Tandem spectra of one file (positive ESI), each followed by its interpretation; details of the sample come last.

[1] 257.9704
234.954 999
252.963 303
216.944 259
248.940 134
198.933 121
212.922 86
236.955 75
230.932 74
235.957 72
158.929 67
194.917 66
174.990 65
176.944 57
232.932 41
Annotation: Likely inorganic or metal-containing ion. Estimated probability 0.80. Eluted at 106 s.

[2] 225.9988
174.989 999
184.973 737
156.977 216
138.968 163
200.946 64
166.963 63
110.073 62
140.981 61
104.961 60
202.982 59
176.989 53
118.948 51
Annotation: Likely inorganic or metal-containing ion. Estimated probability 0.80. Eluted at 109 s.

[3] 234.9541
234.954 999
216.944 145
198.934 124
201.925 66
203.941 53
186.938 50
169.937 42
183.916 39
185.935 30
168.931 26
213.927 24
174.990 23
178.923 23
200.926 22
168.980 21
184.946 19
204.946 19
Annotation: Likely inorganic or metal-containing ion. Estimated probability 0.80. Eluted at 111 s.

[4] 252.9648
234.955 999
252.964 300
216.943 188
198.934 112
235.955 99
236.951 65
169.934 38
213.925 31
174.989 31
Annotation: Likely inorganic or metal-containing ion. Estimated probability 0.80. Eluted at 111 s.

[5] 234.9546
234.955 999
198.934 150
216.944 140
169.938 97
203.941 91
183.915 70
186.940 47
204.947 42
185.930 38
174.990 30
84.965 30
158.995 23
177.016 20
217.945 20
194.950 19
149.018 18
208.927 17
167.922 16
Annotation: Likely inorganic or metal-containing ion. Estimated probability 0.80. Eluted at 112 s.

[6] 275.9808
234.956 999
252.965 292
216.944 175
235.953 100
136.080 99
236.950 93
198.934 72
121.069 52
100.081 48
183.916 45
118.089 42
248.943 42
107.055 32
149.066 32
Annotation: Likely inorganic or metal-containing ion. Estimated probability 0.80. Eluted at 117 s.

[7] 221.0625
108.072 999
186.094 799
185.086 692 C9H14ClN2+ loss of HCl
221.063 243 precursor
107.065 241
170.076 76
187.096 73
154.947 48
188.980 47
109.076 40
Annotation: Tentative composition C9H15Cl2N2+. This scan alone may not settle the call. Estimated probability 0.71. Eluted at 117 s.

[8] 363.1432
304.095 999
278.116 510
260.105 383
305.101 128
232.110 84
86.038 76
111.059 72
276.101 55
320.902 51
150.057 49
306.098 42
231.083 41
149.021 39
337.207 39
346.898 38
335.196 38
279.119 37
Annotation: Unassigned. Eluted at 124 s.

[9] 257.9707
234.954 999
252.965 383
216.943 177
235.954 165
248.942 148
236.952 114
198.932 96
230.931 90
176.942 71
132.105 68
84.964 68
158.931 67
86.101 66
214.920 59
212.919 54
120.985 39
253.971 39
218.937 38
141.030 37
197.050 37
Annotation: Likely inorganic or metal-containing ion. Estimated probability 0.80. Eluted at 127 s.

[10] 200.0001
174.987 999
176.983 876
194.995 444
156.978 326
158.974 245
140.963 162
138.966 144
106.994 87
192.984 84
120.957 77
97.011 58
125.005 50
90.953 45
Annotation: Likely inorganic or metal-containing ion. Estimated probability 0.80. Eluted at 129 s.

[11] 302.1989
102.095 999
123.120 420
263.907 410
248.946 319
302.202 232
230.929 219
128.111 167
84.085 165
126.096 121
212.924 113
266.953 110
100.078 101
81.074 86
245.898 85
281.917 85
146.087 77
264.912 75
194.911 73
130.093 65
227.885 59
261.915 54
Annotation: Tentative composition C15H28NO5+. This scan alone may not settle the call. Much of the strong signal is not assigned to this ion. Eluted at 132 s.

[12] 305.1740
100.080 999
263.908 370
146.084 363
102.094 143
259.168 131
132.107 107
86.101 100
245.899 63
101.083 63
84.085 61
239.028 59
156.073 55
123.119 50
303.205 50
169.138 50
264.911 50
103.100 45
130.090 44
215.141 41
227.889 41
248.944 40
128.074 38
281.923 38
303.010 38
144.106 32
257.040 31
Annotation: Tentative composition C13H25N2O6+. This scan alone may not settle the call. Much of the strong signal is not assigned to this ion. Eluted at 137 s.

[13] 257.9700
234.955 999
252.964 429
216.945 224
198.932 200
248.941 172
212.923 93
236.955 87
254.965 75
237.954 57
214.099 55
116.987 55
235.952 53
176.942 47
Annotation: Likely inorganic or metal-containing ion. Estimated probability 0.80. Eluted at 141 s.

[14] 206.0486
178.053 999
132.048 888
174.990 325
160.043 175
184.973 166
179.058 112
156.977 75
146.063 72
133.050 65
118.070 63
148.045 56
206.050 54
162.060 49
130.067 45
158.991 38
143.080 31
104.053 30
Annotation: Mass differences fit CO to 178.053, CH2O2 to 160.043, C2H2O3 to 132.048. Eluted at 144 s.

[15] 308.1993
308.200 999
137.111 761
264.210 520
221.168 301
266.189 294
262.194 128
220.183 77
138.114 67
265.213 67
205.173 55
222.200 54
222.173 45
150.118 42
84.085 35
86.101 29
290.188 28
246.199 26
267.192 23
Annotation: Tentative composition C16H26N3O3+. This scan alone may not settle the call. Eluted at 148 s.

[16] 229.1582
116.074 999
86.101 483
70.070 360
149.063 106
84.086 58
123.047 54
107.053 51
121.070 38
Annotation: Tentative composition C16H21O+. Possibly formed in the source. Much of the strong signal is not assigned to this ion. Eluted at 150 s.

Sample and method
Organism: Mus musculus
Acquired on: impact
Sample metadata: material: feces; time: day 35 post-infection; treatment: Trypanosoma cruzi infection (CL+Luc); latitude and longitude as deposited: 32.84 N, 117.26 W; extract: 50% methanol; health: Chagas disease (infected); infection phase: post; method: LC-MS C18 positive ESI, maXis Impact
Keywords: Chagas, fecal, Trypanosoma cruzi
Repository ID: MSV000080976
